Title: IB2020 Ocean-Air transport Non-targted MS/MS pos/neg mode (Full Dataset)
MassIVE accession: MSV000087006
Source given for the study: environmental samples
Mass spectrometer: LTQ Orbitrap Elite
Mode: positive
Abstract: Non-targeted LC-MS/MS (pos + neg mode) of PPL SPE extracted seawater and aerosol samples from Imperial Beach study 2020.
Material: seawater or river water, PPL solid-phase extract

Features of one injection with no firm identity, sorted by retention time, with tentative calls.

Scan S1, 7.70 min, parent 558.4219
131.0698 999 C6H11O3+
117.0905 603 C6H13O2+
59.0488 453 C3H7O+
145.0854 366 C7H13O3+
73.0643 199 C4H9O+
175.1326 189 C9H19O3+
117.0540 118 C5H9O3+
99.0799 57 C6H11O+
115.0749 57 C6H11O2+
87.0439 53 C4H7O2+
175.0962 49 C8H15O4+
233.1744 48 C12H25O4+
133.0854 30
89.0596 23
84.0070 22
144.8891 22
458.7361 22
494.4001 22
387.1864 22
55.0725 22
219.2325 21
200.8015 21
257.2654 21
301.2572 21
543.2933 20
57.0334 20
300.8252 20
69.9206 20
Call: [M+NH4]+ of C27H56O10; a weak lead is PPG (9), CC(O)COC(C)COC(C)COC(C)COC(C)COC(C)COC(C)COC(C)COC(C)CO or something close to it.
Candidates for C27H56O10 [M+NH4]+, with the chance of each: PPG (9), CC(O)COC(C)COC(C)COC(C)COC(C)COC(C)COC(C)COC(C)COC(C)CO 0.46; other 0.54

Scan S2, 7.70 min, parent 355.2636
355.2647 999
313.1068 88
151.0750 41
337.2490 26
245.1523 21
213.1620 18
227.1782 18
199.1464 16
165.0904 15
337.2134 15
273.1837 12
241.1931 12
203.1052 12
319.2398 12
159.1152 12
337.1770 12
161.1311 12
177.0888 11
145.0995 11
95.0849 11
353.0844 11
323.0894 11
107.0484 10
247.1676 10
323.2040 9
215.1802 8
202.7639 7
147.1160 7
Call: Neutral losses: 2 H2O to 319.2398. Low-mass fragments fit 151.0750 C9H11O2+, 147.1160 C11H15+, 107.0484 C7H7O+, 95.0849 C7H11+.

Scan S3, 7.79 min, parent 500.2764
375.1904 999 C20H27N2O5+
500.2739 659 precursor
194.1171 261 C11H16NO2+
343.1643 249 C19H23N2O4+
301.1540 238 C17H21N2O3+
426.2377 181 C24H32N3O4+
358.1641 103 C20H24NO5+
269.1276 60 C16H17N2O2+
180.1015 44 C10H14NO2+
126.0909 36
330.1699 35
468.2477 28
374.2162 23
182.0810 21
162.0912 21
Call: Best ion formula, uncertain: C27H38N3O6+.

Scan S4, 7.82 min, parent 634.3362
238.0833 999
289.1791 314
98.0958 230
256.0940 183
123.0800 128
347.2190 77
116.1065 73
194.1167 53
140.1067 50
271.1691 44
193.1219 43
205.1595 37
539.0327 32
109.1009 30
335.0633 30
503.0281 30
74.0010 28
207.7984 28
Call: Low-mass fragments fit 123.0800 C8H11O+, 116.1065 C6H14NO+, 98.0958 C6H12N+. Tentative formulas, best first: C35H49NNaO8+ 0.37.

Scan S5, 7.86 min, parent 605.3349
480.2480 999 C27H34N3O5+
313.1544 195 C18H21N2O3+
357.1801 112 C20H25N2O4+
481.2553 106
Call: Best ion formula, uncertain: C34H45N4O6+. This scan alone may not settle the call.

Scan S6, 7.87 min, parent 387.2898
369.2780 999 C25H37O2+
213.1636 103 C16H21+
337.2513 89 C24H33O+
199.1473 71 C15H19+
275.2011 68
383.9947 50
319.2397 49
115.0748 46 C6H11O2+
161.1311 45 C12H17+
147.1160 42 C11H15+
241.1942 41 C18H25+
313.1032 41
227.1785 40
107.0848 36
355.1145 36
259.1675 33
261.1830 31
145.1002 29
171.1160 28
359.1941 27
121.1010 26
159.1161 25
231.1738 25
Call: [M+H-2H2O]+ of C25H42O5; probably Cholic Acid, Methyl Ester, COC(=O)CCC(C)C1CCC2C3C(O)CC4CC(O)CCC4(C)C3CC(O)C12C or a near isomer. Class: Steroids and steroid derivatives.
Candidates for C25H42O5 [M+H-2H2O]+, with the chance of each: Cholic Acid, Methyl Ester, COC(=O)CCC(C)C1CCC2C3C(O)CC4CC(O)CCC4(C)C3CC(O)C12C 0.18; other 0.82

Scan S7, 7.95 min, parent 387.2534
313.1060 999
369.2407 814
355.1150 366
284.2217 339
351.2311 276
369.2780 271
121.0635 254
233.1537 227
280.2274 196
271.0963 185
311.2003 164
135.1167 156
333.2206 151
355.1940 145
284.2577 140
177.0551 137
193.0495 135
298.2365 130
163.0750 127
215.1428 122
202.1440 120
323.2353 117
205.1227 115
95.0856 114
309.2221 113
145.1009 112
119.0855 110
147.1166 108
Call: Best ion formula, uncertain: C24H35O4+. This scan alone may not settle the call.

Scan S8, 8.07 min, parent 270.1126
105.0329 999 C7H5O+
270.1119 227 precursor
210.0907 104 C14H12NO+
106.0361 72
Call: Likely formula C16H15NO3 ([M+H]+, ion C16H16NO3+).
Candidates for C16H15NO3 [M+H]+, with the chance of each: methyl 5-benzoyl-2,3-dihydro-1H-pyrrolizine-1-carboxylate, COC(=O)C1CCn2c(C(=O)c3ccccc3)ccc21 0.18; methyl 1-benzoyl-2,3-dihydropyrrolizine-1-carboxylate, COC(=O)C1(C(=O)c2ccccc2)CCn2cccc21 0.03; other 0.79

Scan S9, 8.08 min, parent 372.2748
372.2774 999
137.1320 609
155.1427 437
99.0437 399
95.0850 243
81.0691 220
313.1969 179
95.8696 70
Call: Tentative formulas, best first: C20H38NO5+ 0.89. If C20H38NO5+: fragments: 155.1427 C10H19O+, 137.1320 C10H17+, 99.0437 C5H7O2+, 95.0850 C7H11+, 81.0691 C6H9+.

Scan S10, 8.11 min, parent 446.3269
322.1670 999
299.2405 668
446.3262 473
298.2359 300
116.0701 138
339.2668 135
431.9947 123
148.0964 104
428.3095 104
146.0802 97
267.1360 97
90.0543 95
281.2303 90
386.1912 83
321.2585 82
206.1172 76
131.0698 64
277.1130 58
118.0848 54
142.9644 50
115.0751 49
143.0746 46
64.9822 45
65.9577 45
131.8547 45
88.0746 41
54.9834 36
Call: Best ion formula, uncertain: C27H44NO4+.

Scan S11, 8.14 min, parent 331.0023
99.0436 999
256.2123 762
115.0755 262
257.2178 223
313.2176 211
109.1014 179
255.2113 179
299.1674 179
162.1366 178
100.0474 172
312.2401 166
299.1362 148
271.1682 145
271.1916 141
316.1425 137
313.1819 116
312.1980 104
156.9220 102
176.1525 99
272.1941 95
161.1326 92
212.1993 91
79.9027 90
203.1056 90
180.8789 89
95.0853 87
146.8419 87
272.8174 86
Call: Low-mass fragments fit 99.0436 C5H7O2+, 95.0853 C7H11+.

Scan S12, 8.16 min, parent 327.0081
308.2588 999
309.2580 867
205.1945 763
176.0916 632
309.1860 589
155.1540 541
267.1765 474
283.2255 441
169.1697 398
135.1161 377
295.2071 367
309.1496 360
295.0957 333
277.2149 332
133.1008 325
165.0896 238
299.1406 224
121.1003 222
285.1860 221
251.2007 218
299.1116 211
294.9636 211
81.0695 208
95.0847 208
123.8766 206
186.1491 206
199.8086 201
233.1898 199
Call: Best ion formula, uncertain: C9H19Cl3O4P+. This scan alone may not settle the call.

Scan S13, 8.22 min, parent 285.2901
240.2317 999 C15H30NO+
285.2894 872 precursor
241.2350 193
201.0542 79
Call: Likely formula C17H36N2O ([M+H]+, ion C17H37N2O+).
Candidates for C17H36N2O [M+H]+, with the chance of each: N-[3-(Dimethylamino)propyl]dodecanamide, CCCCCCCCCCCC(=O)NCCCN(C)C 0.34; N-[2-(dimethylamino)ethyl]tridecanamide, CCCCCCCCCCCCC(=O)NCCN(C)C 0.07; N-[3-(ethylamino)propyl]dodecanamide, CCCCCCCCCCCC(=O)NCCCNCC 0.05; other 0.54

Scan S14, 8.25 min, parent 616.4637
131.0697 999 C6H11O3+
117.0904 568 C6H13O2+
145.0855 456 C7H13O3+
59.0488 371 C3H7O+
73.0642 290 C4H9O+
133.0854 205 C6H13O3+
89.0590 153 C4H9O2+
175.1318 143 C9H19O3+
96.1305 60
282.9540 58
175.0952 52 C8H15O4+
119.8808 50
65.9990 49
223.0701 49
152.0027 49
101.9987 49
155.1063 48 C9H15O2+
127.1235 47
280.2706 46
192.1001 46
146.1573 44
287.9889 44
506.8072 44
Call: Tentatively PPG (10), CC(O)COC(C)COC(C)COC(C)COC(C)COC(C)COC(C)COC(C)COC(C)COC(C)CO (C30H62O11, [M+NH4]+).
Candidates for C30H62O11 [M+NH4]+, with the chance of each: PPG (10), CC(O)COC(C)COC(C)COC(C)COC(C)COC(C)COC(C)COC(C)COC(C)COC(C)CO 0.52; other 0.48

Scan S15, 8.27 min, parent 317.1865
317.1854 999 precursor
243.1489 704 C15H19N2O+
244.1522 113
180.1017 79 C10H14NO2+
285.1596 60 C17H21N2O2+
230.1411 16
Call: [M+H]+ of C18H24N2O3; a weak lead is CCC1=C(C)C(=O)NC1=Cc1[nH]c(C)c(CCC(=O)OC)c1C or something close to it.
Candidates for C18H24N2O3 [M+H]+, with the chance of each: CCC1=C(C)C(=O)NC1=Cc1[nH]c(C)c(CCC(=O)OC)c1C 0.14; CCC1=C(C)C(=O)NC1=Cc1[nH]c(C)c(C)c1CCC(=O)OC 0.04; other 0.82
